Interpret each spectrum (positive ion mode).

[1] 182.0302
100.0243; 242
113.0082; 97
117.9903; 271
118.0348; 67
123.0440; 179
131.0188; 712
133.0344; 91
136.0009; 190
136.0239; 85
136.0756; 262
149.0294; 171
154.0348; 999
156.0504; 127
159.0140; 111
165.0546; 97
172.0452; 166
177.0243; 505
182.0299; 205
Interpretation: Neutral losses: CO to 154.0348. RT 0.4 min.

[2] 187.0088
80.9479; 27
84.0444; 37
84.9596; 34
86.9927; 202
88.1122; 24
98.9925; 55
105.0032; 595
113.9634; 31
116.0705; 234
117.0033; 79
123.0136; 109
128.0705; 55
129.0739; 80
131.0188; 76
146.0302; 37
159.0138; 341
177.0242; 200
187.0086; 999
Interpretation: Neutral losses: CO to 159.0138. RT 0.4 min.

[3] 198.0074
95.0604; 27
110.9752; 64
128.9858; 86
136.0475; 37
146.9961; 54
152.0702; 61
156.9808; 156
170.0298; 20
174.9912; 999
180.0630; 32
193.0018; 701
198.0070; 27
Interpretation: Reads as metal adduct ion. RT 0.5 min.

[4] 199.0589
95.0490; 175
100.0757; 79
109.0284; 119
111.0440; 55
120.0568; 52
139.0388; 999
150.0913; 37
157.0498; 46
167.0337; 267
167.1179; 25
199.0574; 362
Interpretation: Neutral losses: CH4O to 167.0337, C2H4O2 to 139.0388. Main product ions: 139.0388 C7H7O3+, 111.0440 C6H7O2+, 109.0284 C6H5O2+, 95.0490 C6H7O+. Best ion formula, uncertain: C7H12NaO5+. RT 0.6 min.

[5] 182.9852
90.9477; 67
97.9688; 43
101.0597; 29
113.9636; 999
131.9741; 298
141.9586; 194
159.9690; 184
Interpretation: Reads as inorganic or metal-containing ion. RT 0.6 min.

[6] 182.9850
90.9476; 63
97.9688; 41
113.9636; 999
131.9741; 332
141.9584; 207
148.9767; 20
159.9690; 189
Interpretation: Reads as inorganic or metal-containing ion. RT 0.8 min.

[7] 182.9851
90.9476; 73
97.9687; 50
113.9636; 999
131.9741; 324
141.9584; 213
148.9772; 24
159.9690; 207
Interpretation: Reads as inorganic or metal-containing ion. RT 0.9 min.

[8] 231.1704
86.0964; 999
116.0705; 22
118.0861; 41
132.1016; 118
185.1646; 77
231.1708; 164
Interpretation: Fragment formulas: 185.1646 C10H21N2O+, 132.1016 C6H14NO2+, 118.0861 C5H12NO2+, 86.0964 C5H12N+. Tentatively H-Ile-Val-OH, CCC(C)C(N)C(=O)NC(C(=O)O)C(C)C or a related isomer (C11H22N2O3, [M+H]+). Class: Carboxylic acids and derivatives. RT 1.0 min.
Chance of each structure for C11H22N2O3 [M+H]+: 0.51 H-Ile-Val-OH, CCC(C)C(N)C(=O)NC(C(=O)O)C(C)C | 0.06 Leucylvaline, CC(C)CC(N)C(=O)NC(C(=O)O)C(C)C | 0.43 not listed

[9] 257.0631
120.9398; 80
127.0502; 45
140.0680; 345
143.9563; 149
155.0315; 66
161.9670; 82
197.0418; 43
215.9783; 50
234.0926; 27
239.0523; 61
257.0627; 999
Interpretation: Neutral losses: H2O to 239.0523, C2H4O2 to 197.0418. Low-mass fragments fit 127.0502 C5H7N2O2+. RT 1.0 min.

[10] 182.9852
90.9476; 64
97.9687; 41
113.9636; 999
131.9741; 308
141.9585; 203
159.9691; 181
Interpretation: Reads as inorganic or metal-containing ion. RT 1.0 min.

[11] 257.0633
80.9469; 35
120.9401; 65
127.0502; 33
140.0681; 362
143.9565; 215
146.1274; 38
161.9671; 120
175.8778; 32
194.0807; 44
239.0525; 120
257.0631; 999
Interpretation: Neutral losses: H2O to 239.0525. Low-mass fragments fit 127.0502 C5H7N2O2+. RT 1.1 min.

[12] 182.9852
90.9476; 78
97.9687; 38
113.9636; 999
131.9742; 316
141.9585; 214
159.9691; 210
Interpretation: Reads as inorganic or metal-containing ion. RT 1.1 min.

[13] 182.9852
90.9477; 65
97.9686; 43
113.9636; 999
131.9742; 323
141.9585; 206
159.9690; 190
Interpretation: Reads as inorganic or metal-containing ion. RT 1.4 min.

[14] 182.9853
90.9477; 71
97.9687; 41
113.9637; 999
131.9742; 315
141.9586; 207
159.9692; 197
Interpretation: Reads as inorganic or metal-containing ion. RT 1.6 min.

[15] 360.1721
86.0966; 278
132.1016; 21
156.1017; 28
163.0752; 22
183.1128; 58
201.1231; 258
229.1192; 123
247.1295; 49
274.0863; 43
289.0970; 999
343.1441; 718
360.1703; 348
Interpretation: Fragments: 343.1441 C22H19N2O2+, 289.0970 C18H13N2O2+, 183.1128 C9H15N2O2+, 86.0966 C5H12N+. Best ion formula, uncertain: C22H22N3O2+. RT 2.5 min.

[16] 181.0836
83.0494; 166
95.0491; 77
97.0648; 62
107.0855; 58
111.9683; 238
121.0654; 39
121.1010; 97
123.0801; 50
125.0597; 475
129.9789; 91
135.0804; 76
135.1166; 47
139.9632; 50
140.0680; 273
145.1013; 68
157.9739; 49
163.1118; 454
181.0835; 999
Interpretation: Best ion formula, uncertain: C8H14NaO3+. This spectrum alone may not be enough to confirm it. RT 2.6 min.

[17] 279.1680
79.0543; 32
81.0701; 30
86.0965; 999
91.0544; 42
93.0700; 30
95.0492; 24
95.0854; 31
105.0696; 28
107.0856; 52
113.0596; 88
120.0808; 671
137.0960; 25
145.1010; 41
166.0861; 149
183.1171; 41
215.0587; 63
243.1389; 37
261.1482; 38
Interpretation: Low-mass fragments fit 113.0596 C6H9O2+, 107.0856 C8H11+, 86.0965 C5H12N+. Often a marker: 86.0965 (leucine or isoleucine immonium); isomers are possible. RT 2.6 min.

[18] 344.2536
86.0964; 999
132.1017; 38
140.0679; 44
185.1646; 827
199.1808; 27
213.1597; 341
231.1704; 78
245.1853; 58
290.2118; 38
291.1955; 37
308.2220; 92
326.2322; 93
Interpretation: Ion C17H34N3O4+, likely [M+H]+ of C17H33N3O4; structure open. This scan alone may not settle the call. RT 2.6 min.

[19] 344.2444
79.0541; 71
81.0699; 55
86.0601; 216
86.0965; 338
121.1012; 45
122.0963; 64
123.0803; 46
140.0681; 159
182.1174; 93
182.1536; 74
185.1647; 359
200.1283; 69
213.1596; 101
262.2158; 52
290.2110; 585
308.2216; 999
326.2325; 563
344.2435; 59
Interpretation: Main product ions: 326.2325 C18H32NO4+, 308.2216 C18H30NO3+, 290.2110 C18H28NO2+, 182.1174 C10H16NO2+, 86.0965 C5H12N+, 86.0601 C4H8NO+. Best ion formula, uncertain: C18H34NO5+. RT 2.7 min.

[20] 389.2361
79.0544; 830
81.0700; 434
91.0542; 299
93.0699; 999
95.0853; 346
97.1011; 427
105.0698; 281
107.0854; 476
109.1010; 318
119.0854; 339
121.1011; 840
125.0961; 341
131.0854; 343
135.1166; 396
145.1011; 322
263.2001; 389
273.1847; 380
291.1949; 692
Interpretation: Low-mass fragments fit 107.0854 C8H11+, 97.1011 C7H13+, 93.0699 C7H9+, 81.0700 C6H9+, 79.0544 C6H7+. Candidate ion formulas, none certain: C20H37O5S+ (score 0.14, explains 100%). RT 2.7 min.

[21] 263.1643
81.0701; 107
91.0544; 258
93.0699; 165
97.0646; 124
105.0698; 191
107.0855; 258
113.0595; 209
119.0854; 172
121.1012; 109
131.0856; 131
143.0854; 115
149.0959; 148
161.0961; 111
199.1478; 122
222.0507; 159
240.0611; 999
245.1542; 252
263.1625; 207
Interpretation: Neutral losses: H2O to 245.1542, CH2O2 + H2O to 199.1478. Peaks explained: 245.1542 C16H21O2+, 113.0595 C6H9O2+, 107.0855 C8H11+, 91.0544 C7H7+. The ion is C16H23O3+. RT 2.8 min.

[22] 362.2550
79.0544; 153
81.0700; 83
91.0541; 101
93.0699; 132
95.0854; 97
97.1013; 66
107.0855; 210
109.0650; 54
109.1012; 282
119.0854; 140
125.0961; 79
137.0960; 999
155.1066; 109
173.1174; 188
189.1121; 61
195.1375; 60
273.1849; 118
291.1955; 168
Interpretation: Fragment formulas: 291.1955 C18H27O3+, 173.1174 C9H17O3+, 137.0960 C9H13O+, 109.1012 C8H13+, 107.0855 C8H11+, 79.0544 C6H7+. Tentatively delta14-9-PhytoF, CCC(O)C=CC(O)C1CC(O)C(CCCCCCCC(=O)O)O1 or a related isomer (C18H32O6, [M+NH4]+). RT 2.9 min.
Chance of each structure for C18H32O6 [M+NH4]+: 0.07 delta14-9-PhytoF, CCC(O)C=CC(O)C1CC(O)C(CCCCCCCC(=O)O)O1 | 0.05 delta14-10-PhytoF, CCC(O)C=CC1OC(C(O)CCCCCCCC(=O)O)CC1O | 0.04 FA 18:2+4O, CCC(O)C1CC(O)C(C=CC(O)CCCCCCCC(=O)O)O1 | 0.03 delta10-13-PhytoF, CCC1OC(C(O)C=CC(O)CCCCCCCC(=O)O)CC1O | 0.81 not listed

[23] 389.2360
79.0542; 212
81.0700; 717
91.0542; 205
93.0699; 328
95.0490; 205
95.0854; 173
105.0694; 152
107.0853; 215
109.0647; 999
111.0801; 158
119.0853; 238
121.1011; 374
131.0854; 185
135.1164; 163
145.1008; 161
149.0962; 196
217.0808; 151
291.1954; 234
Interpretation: Low-mass fragments fit 119.0853 C9H11+, 109.0647 C7H9O+, 107.0853 C8H11+, 93.0699 C7H9+, 81.0700 C6H9+. Candidate ion formulas, none certain: C20H37O5S+ (score 0.25, explains 96%). RT 3.0 min.

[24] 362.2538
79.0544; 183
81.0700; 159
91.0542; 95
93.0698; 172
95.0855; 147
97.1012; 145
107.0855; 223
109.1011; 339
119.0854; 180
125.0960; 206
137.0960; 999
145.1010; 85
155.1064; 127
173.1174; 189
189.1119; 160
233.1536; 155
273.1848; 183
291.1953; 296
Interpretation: Fragment formulas: 137.0960 C9H13O+, 109.1011 C8H13+. Tentatively delta14-9-PhytoF, CCC(O)C=CC(O)C1CC(O)C(CCCCCCCC(=O)O)O1 or a related isomer (C18H32O6, [M+NH4]+). Class: Fatty Acyls. RT 3.0 min.
Chance of each structure for C18H32O6 [M+NH4]+: 0.07 delta14-9-PhytoF, CCC(O)C=CC(O)C1CC(O)C(CCCCCCCC(=O)O)O1 | 0.05 delta14-10-PhytoF, CCC(O)C=CC1OC(C(O)CCCCCCCC(=O)O)CC1O | 0.04 FA 18:2+4O, CCC(O)C1CC(O)C(C=CC(O)CCCCCCCC(=O)O)O1 | 0.03 delta10-13-PhytoF, CCC1OC(C(O)C=CC(O)CCCCCCCC(=O)O)CC1O | 0.81 not listed

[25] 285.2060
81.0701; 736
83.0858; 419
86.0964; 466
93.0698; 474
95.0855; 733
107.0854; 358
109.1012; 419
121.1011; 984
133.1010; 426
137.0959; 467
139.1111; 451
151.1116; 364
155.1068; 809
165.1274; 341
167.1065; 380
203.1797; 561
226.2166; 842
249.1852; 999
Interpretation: Neutral losses: 2 H2O to 249.1852. Low-mass fragments fit 155.1068 C9H15O2+, 137.0959 C9H13O+, 95.0855 C7H11+, 93.0698 C7H9+, 81.0701 C6H9+. RT 3.3 min.

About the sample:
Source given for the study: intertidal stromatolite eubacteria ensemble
MS platform: Q Exactive
Preparation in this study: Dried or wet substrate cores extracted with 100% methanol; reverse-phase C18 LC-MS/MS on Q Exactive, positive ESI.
Setting: Middle of pool
Method: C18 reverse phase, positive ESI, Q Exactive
Time: day 2
Extract: methanol (100%)
Core depth: middle
Material: stromatolite substrate core
Title: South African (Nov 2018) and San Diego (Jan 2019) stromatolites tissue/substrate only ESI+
